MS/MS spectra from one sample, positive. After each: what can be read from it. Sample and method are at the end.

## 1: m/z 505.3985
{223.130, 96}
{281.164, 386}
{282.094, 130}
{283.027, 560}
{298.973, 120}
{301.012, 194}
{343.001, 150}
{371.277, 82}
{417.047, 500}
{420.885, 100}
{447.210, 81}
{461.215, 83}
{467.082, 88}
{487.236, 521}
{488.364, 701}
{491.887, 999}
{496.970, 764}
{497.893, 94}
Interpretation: Ion formula probably C30H53N2O4+. A better scan would help confirm this. It comes off at 1161 s.

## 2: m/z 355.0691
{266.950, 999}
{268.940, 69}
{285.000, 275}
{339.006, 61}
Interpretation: Reads as siloxane background ion. A better scan would help confirm this. It comes off at 1189 s.

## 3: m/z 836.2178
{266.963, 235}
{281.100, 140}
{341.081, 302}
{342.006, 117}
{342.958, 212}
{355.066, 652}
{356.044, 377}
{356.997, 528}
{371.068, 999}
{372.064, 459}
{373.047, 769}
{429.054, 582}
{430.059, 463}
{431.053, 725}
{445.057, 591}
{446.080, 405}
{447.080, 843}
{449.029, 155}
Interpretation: Reads as siloxane background ion. A better scan would help confirm this. It comes off at 1176 s.

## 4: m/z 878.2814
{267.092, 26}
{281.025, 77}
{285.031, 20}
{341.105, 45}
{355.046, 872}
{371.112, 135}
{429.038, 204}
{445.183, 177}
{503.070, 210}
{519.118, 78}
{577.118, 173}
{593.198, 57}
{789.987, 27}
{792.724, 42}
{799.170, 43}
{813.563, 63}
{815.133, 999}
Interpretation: Reads as siloxane background ion. A better scan would help confirm this. It comes off at 1195 s.

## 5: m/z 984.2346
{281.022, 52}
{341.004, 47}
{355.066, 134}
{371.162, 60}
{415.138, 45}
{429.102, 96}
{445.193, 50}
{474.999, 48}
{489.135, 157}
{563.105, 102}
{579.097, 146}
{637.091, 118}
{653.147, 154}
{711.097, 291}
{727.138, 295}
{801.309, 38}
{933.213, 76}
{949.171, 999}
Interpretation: Reads as siloxane background ion. A better scan would help confirm this. It comes off at 1187 s.

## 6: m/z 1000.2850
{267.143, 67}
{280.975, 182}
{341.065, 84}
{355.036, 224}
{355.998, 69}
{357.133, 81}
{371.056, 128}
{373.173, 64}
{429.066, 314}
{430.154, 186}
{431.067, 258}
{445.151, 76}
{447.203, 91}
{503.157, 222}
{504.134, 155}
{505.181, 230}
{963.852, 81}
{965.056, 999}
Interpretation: Reads as siloxane background ion. A better scan would help confirm this. It comes off at 1153 s.

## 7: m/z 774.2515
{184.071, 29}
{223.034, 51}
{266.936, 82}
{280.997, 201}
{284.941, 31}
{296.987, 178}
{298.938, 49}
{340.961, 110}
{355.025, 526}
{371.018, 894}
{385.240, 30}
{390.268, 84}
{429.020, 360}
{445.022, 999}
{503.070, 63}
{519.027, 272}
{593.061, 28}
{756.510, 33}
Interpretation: Reads as siloxane background ion. A better scan would help confirm this. It comes off at 1190 s.

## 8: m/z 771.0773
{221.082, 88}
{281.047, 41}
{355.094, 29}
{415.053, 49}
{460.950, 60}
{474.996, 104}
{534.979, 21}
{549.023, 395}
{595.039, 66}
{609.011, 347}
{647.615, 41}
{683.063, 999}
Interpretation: Reads as siloxane background ion. A better scan would help confirm this. It comes off at 1174 s.

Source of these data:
Instrument: LTQ Velos ETD
Run type: pooled QC
Method: lipidomics LC-MS/MS positive mode
Project: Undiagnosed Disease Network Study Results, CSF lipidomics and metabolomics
